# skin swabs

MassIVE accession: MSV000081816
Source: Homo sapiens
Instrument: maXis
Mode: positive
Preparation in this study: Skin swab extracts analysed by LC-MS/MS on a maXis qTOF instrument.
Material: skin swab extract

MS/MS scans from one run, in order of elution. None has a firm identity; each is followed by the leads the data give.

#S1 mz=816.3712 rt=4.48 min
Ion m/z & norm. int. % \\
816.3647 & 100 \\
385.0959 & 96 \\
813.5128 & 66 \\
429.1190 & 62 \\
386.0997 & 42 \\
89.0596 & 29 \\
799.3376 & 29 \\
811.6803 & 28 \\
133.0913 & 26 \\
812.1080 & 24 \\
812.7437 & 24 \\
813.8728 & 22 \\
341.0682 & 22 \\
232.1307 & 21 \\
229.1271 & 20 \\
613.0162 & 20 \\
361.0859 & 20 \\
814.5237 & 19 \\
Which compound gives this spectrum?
Neutral losses: NH3 to 799.3376. Low-mass fragments fit 89.0596 C4H9O2+. Often a marker: 89.0596 (polyethylene glycol unit); isomers are possible.

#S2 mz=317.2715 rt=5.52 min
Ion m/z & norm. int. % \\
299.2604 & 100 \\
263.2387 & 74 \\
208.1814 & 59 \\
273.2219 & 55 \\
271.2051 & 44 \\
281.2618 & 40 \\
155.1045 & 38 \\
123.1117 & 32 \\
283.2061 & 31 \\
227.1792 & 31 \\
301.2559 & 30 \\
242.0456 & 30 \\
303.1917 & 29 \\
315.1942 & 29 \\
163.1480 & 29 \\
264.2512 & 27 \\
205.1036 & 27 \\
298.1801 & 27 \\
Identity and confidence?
Neutral losses: H2O to 299.2604, 3 H2O to 263.2387. Tentative formulas, best first: C18H37O4+ (28% of fragment height).

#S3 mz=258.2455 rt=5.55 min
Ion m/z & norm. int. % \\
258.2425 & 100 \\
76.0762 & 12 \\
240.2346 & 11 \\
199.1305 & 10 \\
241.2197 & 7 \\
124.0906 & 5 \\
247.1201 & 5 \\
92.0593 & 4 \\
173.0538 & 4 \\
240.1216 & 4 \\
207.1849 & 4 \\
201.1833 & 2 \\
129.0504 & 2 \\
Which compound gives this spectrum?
The ion is C15H32NO2+. This scan alone may not settle the call.

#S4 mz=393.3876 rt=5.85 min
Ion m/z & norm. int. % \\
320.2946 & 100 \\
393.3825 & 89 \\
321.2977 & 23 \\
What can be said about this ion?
Tentative formulas, best first: C25H49N2O+ (60% of fragment height).

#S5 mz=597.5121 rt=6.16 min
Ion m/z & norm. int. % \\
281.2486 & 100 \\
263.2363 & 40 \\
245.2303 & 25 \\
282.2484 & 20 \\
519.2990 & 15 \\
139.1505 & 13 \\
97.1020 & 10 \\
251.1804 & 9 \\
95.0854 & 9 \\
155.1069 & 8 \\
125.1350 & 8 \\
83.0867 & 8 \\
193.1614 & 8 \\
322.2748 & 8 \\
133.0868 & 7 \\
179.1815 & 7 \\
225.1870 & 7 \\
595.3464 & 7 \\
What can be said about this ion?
Ion formula probably C36H69O6+. This scan alone may not settle the call.
Fragment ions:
m/z 281.2486 C18H33O2+
m/z 263.2363 C18H31O+
m/z 251.1804 C19H23+
m/z 225.1870 C14H25O2+
m/z 155.1069 C9H15O2+
m/z 97.1020 C7H13+
m/z 95.0854 C7H11+
m/z 83.0867 C6H11+

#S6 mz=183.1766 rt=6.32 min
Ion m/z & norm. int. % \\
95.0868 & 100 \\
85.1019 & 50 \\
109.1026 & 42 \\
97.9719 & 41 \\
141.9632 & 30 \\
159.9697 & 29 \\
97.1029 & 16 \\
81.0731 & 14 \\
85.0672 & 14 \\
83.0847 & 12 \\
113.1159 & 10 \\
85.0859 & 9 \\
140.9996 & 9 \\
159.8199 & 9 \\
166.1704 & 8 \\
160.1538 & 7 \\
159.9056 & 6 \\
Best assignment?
Low-mass fragments fit 109.1026 C8H13+, 97.1029 C7H13+, 95.0868 C7H11+, 85.1019 C6H13+.

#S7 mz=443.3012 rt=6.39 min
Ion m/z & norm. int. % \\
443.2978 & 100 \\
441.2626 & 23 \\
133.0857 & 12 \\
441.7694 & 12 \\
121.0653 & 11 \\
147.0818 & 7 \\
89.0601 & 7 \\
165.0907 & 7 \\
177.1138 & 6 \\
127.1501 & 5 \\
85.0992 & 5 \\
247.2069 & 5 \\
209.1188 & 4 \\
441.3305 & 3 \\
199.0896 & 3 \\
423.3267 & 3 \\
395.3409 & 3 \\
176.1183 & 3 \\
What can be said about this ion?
Ion C24H43O7+, likely [M+H]+ of C24H42O7; structure open.
Fragment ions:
m/z 443.2978 precursor
m/z 247.2069 C17H27O+
m/z 209.1188 C12H17O3+
m/z 165.0907 C10H13O2+
m/z 147.0818 C10H11O+
m/z 121.0653 C8H9O+
m/z 85.0992 C6H13+
Possible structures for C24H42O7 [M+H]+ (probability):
CCCCCCc1ccc(OCCOCCOCCOCCOCCOCCO)cc1 (39%)
CCCCCCOCCOCCOCCOCCOCCOCCOc1ccccc1 (11%)
CCCCCCCCc1ccc(OC(O)COCCOCCOCCOCCO)cc1 (7%)
none of these (43%)

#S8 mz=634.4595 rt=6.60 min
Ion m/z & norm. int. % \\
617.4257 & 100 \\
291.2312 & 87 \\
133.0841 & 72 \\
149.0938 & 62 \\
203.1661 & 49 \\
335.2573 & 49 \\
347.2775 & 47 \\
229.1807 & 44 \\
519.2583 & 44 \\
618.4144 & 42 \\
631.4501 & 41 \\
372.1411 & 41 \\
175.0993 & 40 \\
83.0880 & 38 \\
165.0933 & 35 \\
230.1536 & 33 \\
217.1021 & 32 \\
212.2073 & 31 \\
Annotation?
Ion formula probably C33H64NO10+. This scan alone may not settle the call.
Fragment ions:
m/z 618.4144 C32H60NO10+
m/z 617.4257 C33H61O10+
m/z 347.2775 C19H39O5+
m/z 335.2573 C21H35O3+
m/z 291.2312 C19H31O2+
m/z 230.1536 C15H20NO+
m/z 229.1807 C13H25O3+
m/z 217.1021 C17H13+
m/z 133.0841 C6H13O3+
